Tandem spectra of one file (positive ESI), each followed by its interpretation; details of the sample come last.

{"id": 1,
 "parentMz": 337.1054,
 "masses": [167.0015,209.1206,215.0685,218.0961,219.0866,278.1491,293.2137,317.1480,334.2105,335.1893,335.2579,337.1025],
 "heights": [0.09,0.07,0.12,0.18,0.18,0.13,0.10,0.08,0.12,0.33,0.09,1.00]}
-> Ion formula probably C18H18NaO5+. This ion alone may not settle the call. Elutes at 3.4 min.

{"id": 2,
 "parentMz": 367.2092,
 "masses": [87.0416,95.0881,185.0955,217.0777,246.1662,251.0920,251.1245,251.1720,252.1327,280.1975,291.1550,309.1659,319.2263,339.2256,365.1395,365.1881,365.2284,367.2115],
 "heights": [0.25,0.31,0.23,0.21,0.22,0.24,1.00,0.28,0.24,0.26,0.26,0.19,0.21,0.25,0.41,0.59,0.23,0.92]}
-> Ion formula probably C18H32NaO6+. This scan alone may not settle the call. Some main peaks are unassigned, so the spectrum may be mixed. Elutes at 3.4 min.

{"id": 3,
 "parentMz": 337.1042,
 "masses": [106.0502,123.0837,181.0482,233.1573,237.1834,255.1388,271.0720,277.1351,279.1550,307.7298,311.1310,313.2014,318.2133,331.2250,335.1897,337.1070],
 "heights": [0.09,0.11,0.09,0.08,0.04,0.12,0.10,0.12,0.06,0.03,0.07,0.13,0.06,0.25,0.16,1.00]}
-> The ion is C18H18NaO5+. This ion alone may not settle the call. Elutes at 3.4 min.

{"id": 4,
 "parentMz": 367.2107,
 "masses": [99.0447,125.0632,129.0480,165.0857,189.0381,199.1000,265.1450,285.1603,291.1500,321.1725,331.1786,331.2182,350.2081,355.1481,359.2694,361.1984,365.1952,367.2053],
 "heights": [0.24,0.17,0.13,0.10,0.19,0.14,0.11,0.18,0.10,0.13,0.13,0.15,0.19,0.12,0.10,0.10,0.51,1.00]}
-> Ion formula probably C18H32NaO6+. This scan alone may not settle the call. Elutes at 3.5 min.

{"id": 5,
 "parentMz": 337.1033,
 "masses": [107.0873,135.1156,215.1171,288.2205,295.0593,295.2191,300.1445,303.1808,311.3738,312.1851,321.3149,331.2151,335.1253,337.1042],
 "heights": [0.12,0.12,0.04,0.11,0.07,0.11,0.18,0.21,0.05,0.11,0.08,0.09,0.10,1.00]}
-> Ion formula probably C18H18NaO5+. This ion alone may not settle the call. Elutes at 3.5 min.

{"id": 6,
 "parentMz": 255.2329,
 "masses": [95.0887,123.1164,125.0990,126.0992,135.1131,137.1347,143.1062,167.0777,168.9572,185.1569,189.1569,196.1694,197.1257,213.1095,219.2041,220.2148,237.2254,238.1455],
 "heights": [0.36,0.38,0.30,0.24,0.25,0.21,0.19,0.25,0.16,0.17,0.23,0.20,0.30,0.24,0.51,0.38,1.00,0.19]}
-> The ion is C16H31O2+. This scan alone may not settle the call. Some main peaks are unassigned, so the spectrum may be mixed. Elutes at 3.6 min.

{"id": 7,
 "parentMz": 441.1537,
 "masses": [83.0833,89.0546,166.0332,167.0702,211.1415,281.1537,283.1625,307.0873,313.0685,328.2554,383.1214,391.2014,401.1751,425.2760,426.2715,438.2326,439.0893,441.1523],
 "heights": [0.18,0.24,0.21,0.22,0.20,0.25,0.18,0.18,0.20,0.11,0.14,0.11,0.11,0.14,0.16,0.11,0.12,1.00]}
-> Ion formula probably C22H26NaO8+. This scan alone may not settle the call. Some main peaks are unassigned, so the spectrum may be mixed. Elutes at 3.6 min.

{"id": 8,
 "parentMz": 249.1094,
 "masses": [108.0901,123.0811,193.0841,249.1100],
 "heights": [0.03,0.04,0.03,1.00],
 "annotation": ["","C8H11O+","","C12H18NaO4+ (precursor)"]}
-> Ion C12H18NaO4+, likely [M+Na]+ of C12H18O4; structure open. (p = 0.74). Elutes at 3.7 min.

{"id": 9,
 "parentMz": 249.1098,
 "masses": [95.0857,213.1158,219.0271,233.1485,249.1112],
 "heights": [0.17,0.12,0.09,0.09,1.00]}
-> Ion formula probably C12H18NaO4+. This scan alone may not settle the call. Elutes at 3.7 min.

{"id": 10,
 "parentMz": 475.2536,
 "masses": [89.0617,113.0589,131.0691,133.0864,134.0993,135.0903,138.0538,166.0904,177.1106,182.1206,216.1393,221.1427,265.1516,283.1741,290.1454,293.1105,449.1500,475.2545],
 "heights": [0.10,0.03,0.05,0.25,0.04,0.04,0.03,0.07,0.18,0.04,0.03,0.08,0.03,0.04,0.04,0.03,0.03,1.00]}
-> Ion formula probably C21H40NaO10+. This ion alone may not settle the call. Elutes at 3.7 min.

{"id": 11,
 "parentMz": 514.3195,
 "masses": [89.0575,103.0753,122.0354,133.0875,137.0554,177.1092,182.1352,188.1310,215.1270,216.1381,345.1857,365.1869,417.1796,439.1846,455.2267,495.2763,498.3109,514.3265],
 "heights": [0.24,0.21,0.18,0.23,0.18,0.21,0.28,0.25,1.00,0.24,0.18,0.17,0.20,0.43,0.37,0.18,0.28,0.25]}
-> The ion is C23H48NO11+. This scan alone may not settle the call. Some main peaks are unassigned, so the spectrum may be mixed. Elutes at 3.8 min.

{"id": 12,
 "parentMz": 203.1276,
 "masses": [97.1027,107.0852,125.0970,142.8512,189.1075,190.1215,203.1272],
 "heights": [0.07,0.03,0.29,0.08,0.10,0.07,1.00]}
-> The ion is C10H19O4+. This scan alone may not settle the call. Elutes at 3.9 min.

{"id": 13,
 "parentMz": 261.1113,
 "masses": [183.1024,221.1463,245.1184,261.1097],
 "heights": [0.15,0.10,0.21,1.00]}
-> Ion formula probably C15H17O4+. Elutes at 4.0 min.

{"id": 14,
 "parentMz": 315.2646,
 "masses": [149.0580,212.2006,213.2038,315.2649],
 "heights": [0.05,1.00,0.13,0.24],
 "annotation": ["","C13H26NO+","","C17H35N2O3+ (precursor)"]}
-> Tentatively 2-[3-(decanoylamino)propyl-dimethylazaniumyl]acetate, CCCCCCCCCC(=O)NCCC[N+](C)(C)CC(=O)[O-] (C17H34N2O3, [M+H]+). (p = 0.68). Elutes at 4.0 min.
Ranked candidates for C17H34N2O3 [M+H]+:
  2-[3-(decanoylamino)propyl-dimethylazaniumyl]acetate, CCCCCCCCCC(=O)NCCC[N+](C)(C)CC(=O)[O-] (0.68)
  something else (0.32)

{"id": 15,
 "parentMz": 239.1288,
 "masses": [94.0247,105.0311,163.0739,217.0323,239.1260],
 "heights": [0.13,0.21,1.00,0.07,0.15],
 "annotation": ["","","C10H11O2+ (C3H8O2 lost)","","C13H19O4+ (precursor)"]}
-> Ion C13H19O4+, likely [M+H]+ of C13H18O4; structure open. Class: Benzene and substituted derivatives. This scan alone may not settle the call. (p = 0.81). Elutes at 4.1 min.
Ranked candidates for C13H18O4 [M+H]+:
  1-(2-hydroxypropoxy)propan-2-yl benzoate, CC(O)COCC(C)OC(=O)c1ccccc1 (0.29)
  3-(3-hydroxypropoxy)propyl benzoate, O=C(OCCCOCCCO)c1ccccc1 (0.10)
  2-(2-hydroxypropoxy)propyl benzoate, CC(O)COC(C)COC(=O)c1ccccc1 (0.05)
  1-(1-hydroxypropan-2-yloxy)propan-2-yl benzoate, CC(CO)OCC(C)OC(=O)c1ccccc1 (0.05)
  2-(1-hydroxypropan-2-yloxy)propyl benzoate, CC(CO)OC(C)COC(=O)c1ccccc1 (0.03)
  something else (0.48)

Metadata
Sample origin: Homo sapiens
Acquired on: maXis
Study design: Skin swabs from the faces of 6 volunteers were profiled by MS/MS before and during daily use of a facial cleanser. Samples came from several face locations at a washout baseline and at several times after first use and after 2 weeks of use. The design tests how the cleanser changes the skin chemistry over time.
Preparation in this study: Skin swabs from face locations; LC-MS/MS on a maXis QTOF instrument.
This injection: material: facial skin swab; treatment: Colgate facial cleanser; time: day 14, 0 hours after use
Dataset: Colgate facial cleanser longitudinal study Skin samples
